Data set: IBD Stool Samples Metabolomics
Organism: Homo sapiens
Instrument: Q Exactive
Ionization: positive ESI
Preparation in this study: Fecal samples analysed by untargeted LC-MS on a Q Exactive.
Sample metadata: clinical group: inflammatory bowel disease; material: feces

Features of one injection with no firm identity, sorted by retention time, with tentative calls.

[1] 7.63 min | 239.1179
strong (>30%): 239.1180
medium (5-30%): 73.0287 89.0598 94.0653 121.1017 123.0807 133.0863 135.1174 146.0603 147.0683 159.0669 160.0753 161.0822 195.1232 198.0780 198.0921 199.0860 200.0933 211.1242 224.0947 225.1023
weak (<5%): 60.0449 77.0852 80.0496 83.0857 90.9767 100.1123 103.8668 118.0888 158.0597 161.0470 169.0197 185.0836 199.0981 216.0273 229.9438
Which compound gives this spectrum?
Tentative composition C15H15N2O+. A better scan would help confirm this.

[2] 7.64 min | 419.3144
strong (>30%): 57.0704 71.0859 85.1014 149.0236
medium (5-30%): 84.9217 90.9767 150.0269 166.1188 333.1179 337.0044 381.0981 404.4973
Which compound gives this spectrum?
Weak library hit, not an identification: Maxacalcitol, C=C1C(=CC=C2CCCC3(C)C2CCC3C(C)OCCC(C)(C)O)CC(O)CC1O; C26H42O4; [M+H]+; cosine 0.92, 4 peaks. No confident formula. Fragments with one fitting formula: 85.1014 C6H13+, 71.0859 C5H11+, 57.0704 C4H9+.

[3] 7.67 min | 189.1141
strong (>30%): 67.0295 [C3H3N2+] 107.0605 [C6H7N2+] 148.0873 [C8H10N3+] 149.0825 [C7H9N4+]
medium (5-30%): 66.0342 [C4H4N+] 80.0497 [C5H6N+] 85.0398 106.0527 108.0557 [C5H6N3+] 124.0873 [C6H10N3+] 147.0669 [C7H7N4+] 147.0795 189.1140 [precursor]
weak (<5%): 108.0639 150.0854 173.0826 [C9H9N4+]
Identity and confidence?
Tentative composition C10H13N4+. Estimated probability 0.69.
